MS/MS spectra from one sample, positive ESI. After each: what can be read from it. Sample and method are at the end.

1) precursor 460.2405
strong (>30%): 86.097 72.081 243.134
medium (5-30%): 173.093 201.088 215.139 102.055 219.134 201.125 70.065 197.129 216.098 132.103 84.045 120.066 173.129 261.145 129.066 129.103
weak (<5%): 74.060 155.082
C19H34N5O8+; most likely C19H33N5O8 as [M+H]+. No structure assigned. Estimated probability 0.84. tR 1.6 min.
Peak formulas, by exact mass: 70.065 = C4H8N+; 72.081 = C4H10N+; 74.060 = C3H8NO+; 84.045 = C4H6NO+; 86.097 = C5H12N+; 102.055 = C4H8NO2+; 120.066 = C4H10NO3+; 129.066 = C5H9N2O2+; 129.103 = C6H13N2O+; 132.103 = C6H14NO2+; 155.082 = C7H11N2O2+; 173.093 = C7H13N2O3+; 173.129 = C8H17N2O2+; 197.129 = C10H17N2O2+; 201.088 = C8H13N2O4+; 201.125 = C9H17N2O3+; 215.139 = C10H19N2O3+; 216.098 = C8H14N3O4+; 219.134 = C9H19N2O4+; 243.134 = C11H19N2O4+; 261.145 = C11H21N2O5+

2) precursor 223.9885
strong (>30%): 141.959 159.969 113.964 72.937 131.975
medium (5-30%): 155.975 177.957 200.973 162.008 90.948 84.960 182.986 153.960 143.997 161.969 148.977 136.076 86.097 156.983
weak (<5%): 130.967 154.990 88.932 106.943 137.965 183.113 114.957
Likely inorganic or metal-containing ion. Estimated probability 0.80. tR 1.6 min.

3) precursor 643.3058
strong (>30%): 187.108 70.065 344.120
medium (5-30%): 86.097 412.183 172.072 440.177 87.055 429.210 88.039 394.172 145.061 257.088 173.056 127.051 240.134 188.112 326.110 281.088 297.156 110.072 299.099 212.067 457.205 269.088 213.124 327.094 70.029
Low-mass fragments fit 173.056 C6H9N2O4+, 172.072 C6H10N3O3+, 145.061 C5H9N2O3+, 127.051 C5H7N2O2+, 110.072 C5H8N3+, 88.039 C3H6NO2+, 87.055 C3H7N2O+, 86.097 C5H12N+, 70.065 C4H8N+, 70.029 C3H4NO+. Often a marker: 86.097 (leucine or isoleucine immonium), 70.065 (proline immonium); isomers are possible. No formula scored well. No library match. tR 1.6 min.

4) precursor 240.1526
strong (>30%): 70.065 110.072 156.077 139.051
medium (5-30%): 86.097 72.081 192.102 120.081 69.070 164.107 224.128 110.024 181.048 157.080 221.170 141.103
Low-mass fragments fit 120.081 C8H10N+, 110.072 C5H8N3+, 86.097 C5H12N+, 72.081 C4H10N+, 70.065 C4H8N+, 69.070 C5H9+. Often a marker: 110.072 (histidine immonium), 86.097 (leucine or isoleucine immonium), 70.065 (proline immonium); isomers are possible. No formula scored well. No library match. tR 1.7 min.

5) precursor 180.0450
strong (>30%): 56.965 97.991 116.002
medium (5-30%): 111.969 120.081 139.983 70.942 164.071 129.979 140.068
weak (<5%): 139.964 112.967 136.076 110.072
Probably not a sample metabolite as such: calcium adduct ion, CaC6H10N3O+. Estimated probability 0.52. tR 1.7 min.

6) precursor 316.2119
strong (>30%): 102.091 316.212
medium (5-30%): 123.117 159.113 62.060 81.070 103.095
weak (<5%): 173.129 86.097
C16H30NO5+; most likely C16H29NO5 as [M+H]+. No structure assigned. Class: Fatty Acyls. Estimated probability 0.90. tR 1.8 min.
Peak formulas, by exact mass: 62.060 = C2H8NO+; 81.070 = C6H9+; 86.097 = C5H12N+; 102.091 = C5H12NO+; 123.117 = C9H15+; 316.212 = C16H30NO5+ precursor
Ranked candidates for C16H29NO5 [M+H]+: COC(=O)CCC(=O)OCCN1C(C)(C)CC(O)CC1(C)C (0.11); CC1(C)CC(OC(=O)CCCC(=O)O)CC(C)(C)N1CCO (in silico) (0.03); COC(=O)CCC(=O)OC1CC(C)(C)N(CCO)C(C)(C)C1 (in silico) (0.03); other (0.83)

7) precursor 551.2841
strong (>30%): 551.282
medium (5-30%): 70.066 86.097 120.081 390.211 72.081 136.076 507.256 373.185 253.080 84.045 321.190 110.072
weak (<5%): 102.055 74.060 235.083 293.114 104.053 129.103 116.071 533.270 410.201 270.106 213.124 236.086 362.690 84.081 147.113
Tentative composition C28H40N4NaO6+. Another ion of the same compound would help confirm this. Estimated probability 0.59. tR 1.8 min.
Peak formulas, by exact mass: 70.066 = C4H8N+; 72.081 = C4H10N+; 74.060 = C3H8NO+; 84.045 = C4H6NO+; 84.081 = C5H10N+; 86.097 = C5H12N+; 102.055 = C4H8NO2+; 110.072 = C5H8N3+; 116.071 = C5H10NO2+; 120.081 = C8H10N+; 129.103 = C6H13N2O+; 136.076 = C8H10NO+; 147.113 = C6H15N2O2+; 213.124 = C10H17N2O3+; 235.083 = C10H11N4O3+; 236.086 = C5H15N3NaO6+; 253.080 = C9H14N2NaO5+; 270.106 = C9H17N3NaO5+; 293.114 = C14H17N2O5+; 321.190 = C14H26N4NaO3+; 373.185 = C17H26N4NaO4+; 410.201 = C27H26N2O2+•; 551.282 = C28H40N4NaO6+ precursor

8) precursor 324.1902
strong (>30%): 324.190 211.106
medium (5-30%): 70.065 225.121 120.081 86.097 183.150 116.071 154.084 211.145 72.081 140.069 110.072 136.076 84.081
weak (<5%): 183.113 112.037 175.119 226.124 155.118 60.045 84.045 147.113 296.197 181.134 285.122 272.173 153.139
Tentative composition C14H27N3NaO4+. Another ion of the same compound would help confirm this. Estimated probability 0.69. tR 1.8 min.
Peak formulas, by exact mass: 60.045 = C2H6NO+; 70.065 = C4H8N+; 72.081 = C4H10N+; 84.045 = C4H6NO+; 84.081 = C5H10N+; 86.097 = C5H12N+; 110.072 = C5H8N3+; 112.037 = C3H7NNaO2+; 116.071 = C5H10NO2+; 120.081 = C8H10N+; 136.076 = C8H10NO+; 140.069 = C5H11NNaO2+; 147.113 = C6H15N2O2+; 153.139 = C9H17N2+; 154.084 = C6H13NNaO2+; 155.118 = C8H15N2O+; 181.134 = C10H17N2O+; 183.113 = C9H15N2O2+; 183.150 = C10H19N2O+; 211.106 = C8H16N2NaO3+; 211.145 = C11H19N2O2+; 225.121 = C9H18N2NaO3+ loss of C5H9NO; 324.190 = C14H27N3NaO4+ precursor

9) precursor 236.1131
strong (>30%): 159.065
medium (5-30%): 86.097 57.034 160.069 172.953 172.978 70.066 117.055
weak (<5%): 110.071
Likely triacetin, CC(=O)OCC(COC(C)=O)OC(C)=O (C9H14O6, [M+NH4]+). Estimated probability 0.78. tR 1.8 min.
Peak formulas, by exact mass: 57.034 = C3H5O+; 117.055 = C5H9O3+; 159.065 = C7H11O4+ loss of C2H7NO2
Ranked candidates for C9H14O6 [M+NH4]+: triacetin, CC(=O)OCC(COC(C)=O)OC(C)=O (0.78); other (0.22)

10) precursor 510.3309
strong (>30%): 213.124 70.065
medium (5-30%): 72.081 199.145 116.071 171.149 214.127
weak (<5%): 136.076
[M+H]+ of C25H43N5O6; a weak lead is CC(C)C(N)C(=O)NC(C(=O)NC(C(=O)N1CCCC1C(=O)N1CCCC1C(=O)O)C(C)C)C(C)C or something close to it. Class: Polypeptides. Estimated probability 0.66. tR 1.9 min.
Peak formulas, by exact mass: 70.065 = C4H8N+; 72.081 = C4H10N+; 116.071 = C5H10NO2+; 136.076 = C8H10NO+; 171.149 = C9H19N2O+; 199.145 = C10H19N2O2+; 213.124 = C10H17N2O3+
Ranked candidates for C25H43N5O6 [M+H]+: CC(C)C(N)C(=O)NC(C(=O)NC(C(=O)N1CCCC1C(=O)N1CCCC1C(=O)O)C(C)C)C(C)C (0.66); other (0.34)

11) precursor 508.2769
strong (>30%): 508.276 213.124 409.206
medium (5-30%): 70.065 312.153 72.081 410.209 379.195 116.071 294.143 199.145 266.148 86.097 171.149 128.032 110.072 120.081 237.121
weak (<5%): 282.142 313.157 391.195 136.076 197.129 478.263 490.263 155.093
C22H39N5NaO7+; most likely C22H39N5O7 as [M+Na]+. No structure assigned. Estimated probability 0.75. tR 1.9 min.
Peak formulas, by exact mass: 70.065 = C4H8N+; 72.081 = C4H10N+; 86.097 = C5H12N+; 110.072 = C5H8N3+; 116.071 = C5H10NO2+; 120.081 = C8H10N+; 128.032 = C3H7NNaO3+; 136.076 = C8H10NO+; 155.093 = C6H11N4O+; 171.149 = C9H19N2O+; 197.129 = C10H17N2O2+; 199.145 = C10H19N2O2+; 213.124 = C10H17N2O3+; 237.121 = C10H18N2NaO3+; 266.148 = C11H21N3NaO3+; 282.142 = C8H20N5O6+; 294.143 = C12H21N3NaO4+; 312.153 = C12H23N3NaO5+; 379.195 = C16H28N4NaO5+; 391.195 = C17H28N4NaO5+; 409.206 = C17H30N4NaO6+ loss of C5H9NO; 478.263 = C21H37N5NaO6+ loss of CH2O; 490.263 = C22H37N5NaO6+ loss of H2O; 508.276 = C22H39N5NaO7+ precursor

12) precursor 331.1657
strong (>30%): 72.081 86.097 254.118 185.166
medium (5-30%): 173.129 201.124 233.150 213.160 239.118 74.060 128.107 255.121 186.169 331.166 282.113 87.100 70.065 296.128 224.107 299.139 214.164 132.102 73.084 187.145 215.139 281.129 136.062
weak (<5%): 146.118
Tentatively Phenylalanine, NC(Cc1ccccc1)C(=O)O (C9H11NO2, [2M+H]+). Another ion of the same compound would help confirm this. Estimated probability 0.66. tR 2.0 min.
Peak formulas, by exact mass: 70.065 = C4H8N+; 72.081 = C4H10N+; 74.060 = C3H8NO+; 86.097 = C5H12N+; 128.107 = C7H14NO+; 132.102 = C6H14NO2+; 146.118 = C7H16NO2+; 173.129 = C8H17N2O2+; 201.124 = C9H17N2O3+; 215.139 = C10H19N2O3+; 224.107 = C15H14NO+; 239.118 = C15H15N2O+ loss of C3H8O3; 254.118 = C16H16NO2+ loss of C2H7NO2; 281.129 = C17H17N2O2+ loss of CH6O2; 282.113 = C17H16NO3+ loss of CH7NO; 296.128 = C18H18NO3+ loss of H2O + NH3; 299.139 = C17H19N2O3+ loss of CH4O; 331.166 = C18H23N2O4+ precursor

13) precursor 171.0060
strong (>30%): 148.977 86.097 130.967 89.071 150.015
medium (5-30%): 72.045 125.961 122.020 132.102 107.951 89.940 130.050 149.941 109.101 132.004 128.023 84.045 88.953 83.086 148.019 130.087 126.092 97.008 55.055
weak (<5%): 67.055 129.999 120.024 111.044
No formula scored well. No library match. tR 2.0 min.

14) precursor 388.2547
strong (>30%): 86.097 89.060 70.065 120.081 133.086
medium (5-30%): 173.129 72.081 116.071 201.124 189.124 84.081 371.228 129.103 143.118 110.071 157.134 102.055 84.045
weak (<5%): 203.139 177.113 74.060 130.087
Ion formula C16H38NO9+; adduct and structure open. Class: Organooxygen compounds. A better scan would help confirm this. Estimated probability 0.93. tR 2.0 min.
Peak formulas, by exact mass: 89.060 = C4H9O2+; 133.086 = C6H13O3+; 177.113 = C8H17O4+; 371.228 = C16H35O9+ loss of NH3

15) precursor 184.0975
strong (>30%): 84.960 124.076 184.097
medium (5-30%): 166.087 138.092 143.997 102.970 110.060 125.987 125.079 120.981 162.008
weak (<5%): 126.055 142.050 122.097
C9H14NO3+; most likely C9H13NO3 as [M+H]+. No structure assigned. A better scan would help confirm this. Estimated probability 0.84. tR 2.0 min.
Peak formulas, by exact mass: 110.060 = C6H8NO+ loss of C3H6O2; 122.097 = C8H12N+ loss of CH2O3; 124.076 = C7H10NO+ loss of C2H4O2; 126.055 = C6H8NO2+ loss of C3H6O; 138.092 = C8H12NO+ loss of CH2O2; 142.050 = C6H8NO3+ loss of C3H6; 166.087 = C9H12NO2+ loss of H2O; 184.097 = C9H14NO3+ precursor
Ranked candidates for C9H13NO3 [M+H]+: CC1(C)OC(=O)C2C(=O)NCCC21 (0.06); O=C(O)CC12CCCN1C(=O)CC2 (in silico) (0.04); other (0.90)

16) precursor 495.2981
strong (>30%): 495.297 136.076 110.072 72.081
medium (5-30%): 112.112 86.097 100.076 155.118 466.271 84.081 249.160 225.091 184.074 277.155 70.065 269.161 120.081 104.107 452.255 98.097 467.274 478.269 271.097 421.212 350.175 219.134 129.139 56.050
Low-mass fragments fit 155.118 C8H15N2O+, 136.076 C8H10NO+, 129.139 C7H17N2+, 120.081 C8H10N+, 112.112 C7H14N+, 110.072 C5H8N3+, 104.107 C5H14NO+, 100.076 C5H10NO+, 98.097 C6H12N+, 86.097 C5H12N+, 84.081 C5H10N+, 72.081 C4H10N+, 70.065 C4H8N+, 56.050 C3H6N+. Often a marker: 136.076 (tyrosine immonium), 120.081 (phenylalanine immonium), 110.072 (histidine immonium); isomers are possible. Ranked ion formulas (unconfirmed): C21H39N10O2S+, score 0.27; C28H39N4O4+, score 0.15. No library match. tR 2.0 min.

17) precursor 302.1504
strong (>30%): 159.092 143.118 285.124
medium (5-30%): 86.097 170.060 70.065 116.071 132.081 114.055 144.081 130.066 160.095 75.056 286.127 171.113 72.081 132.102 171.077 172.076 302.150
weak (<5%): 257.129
Likely trp-pro, NC(Cc1c[nH]c2ccccc12)C(=O)N1CCCC1C(=O)O or a close isomer (C16H19N3O3, [M+H]+). Estimated probability 0.80. tR 2.1 min.
Peak formulas, by exact mass: 70.065 = C4H8N+; 72.081 = C4H10N+; 75.056 = C2H7N2O+; 86.097 = C5H12N+; 114.055 = C5H8NO2+; 116.071 = C5H10NO2+; 130.066 = C9H8N+; 132.081 = C9H10N+; 132.102 = C6H14NO2+; 143.118 = C7H15N2O+; 144.081 = C10H10N+; 159.092 = C10H11N2+; 170.060 = C11H8NO+; 171.077 = C7H11N2O3+; 171.113 = C8H15N2O2+; 172.076 = C11H10NO+; 257.129 = C15H17N2O2+ loss of CH3NO; 285.124 = C16H17N2O3+ loss of NH3; 302.150 = C16H20N3O3+ precursor
Ranked candidates for C16H19N3O3 [M+H]+: trp-pro, NC(Cc1c[nH]c2ccccc12)C(=O)N1CCCC1C(=O)O (0.80); other (0.20)

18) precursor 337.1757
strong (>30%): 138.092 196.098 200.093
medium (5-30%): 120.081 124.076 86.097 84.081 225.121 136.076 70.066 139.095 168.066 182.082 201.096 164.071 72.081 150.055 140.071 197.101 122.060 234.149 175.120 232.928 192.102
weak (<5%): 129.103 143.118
Tentative composition C17H25N2O5+. The call may need more than this one scan. Estimated probability 0.64. tR 2.1 min.
Peak formulas, by exact mass: 70.066 = C4H8N+; 72.081 = C4H10N+; 84.081 = C5H10N+; 86.097 = C5H12N+; 120.081 = C8H10N+; 122.060 = C7H8NO+; 124.076 = C7H10NO+; 129.103 = C6H13N2O+; 136.076 = C8H10NO+; 138.092 = C8H12NO+; 140.071 = C7H10NO2+; 143.118 = C7H15N2O+; 150.055 = C8H8NO2+; 164.071 = C9H10NO2+; 168.066 = C8H10NO3+; 182.082 = C9H12NO3+; 192.102 = C11H14NO2+; 196.098 = C10H14NO3+; 200.093 = C9H14NO4+; 234.149 = C14H20NO2+

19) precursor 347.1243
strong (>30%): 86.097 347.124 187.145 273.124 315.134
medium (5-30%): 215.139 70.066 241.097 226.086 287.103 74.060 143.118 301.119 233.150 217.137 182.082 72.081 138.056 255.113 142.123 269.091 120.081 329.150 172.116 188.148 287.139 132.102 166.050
Tentative composition C17H19N2O6+. A better scan would help confirm this. Estimated probability 0.76. tR 2.2 min.
Peak formulas, by exact mass: 70.066 = C4H8N+; 72.081 = C4H10N+; 74.060 = C3H8NO+; 86.097 = C5H12N+; 120.081 = C8H10N+; 138.056 = C7H8NO2+; 166.050 = C8H8NO3+; 182.082 = C9H12NO3+; 226.086 = C14H12NO2+; 241.097 = C14H13N2O2+; 255.113 = C15H15N2O2+ loss of C2H4O4; 273.124 = C15H17N2O3+ loss of C2H2O3; 287.103 = C15H15N2O4+ loss of C2H4O2; 301.119 = C16H17N2O4+ loss of CH2O2; 347.124 = C17H19N2O6+ precursor

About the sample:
Organism: Mus musculus
MS platform: Q-Exactive
Study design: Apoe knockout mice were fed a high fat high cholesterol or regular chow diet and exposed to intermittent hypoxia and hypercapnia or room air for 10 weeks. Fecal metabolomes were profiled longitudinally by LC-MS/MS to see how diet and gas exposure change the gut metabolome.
Genotype: Apoe knockout
Material: feces
Study: ApoEKO IHC mousegut
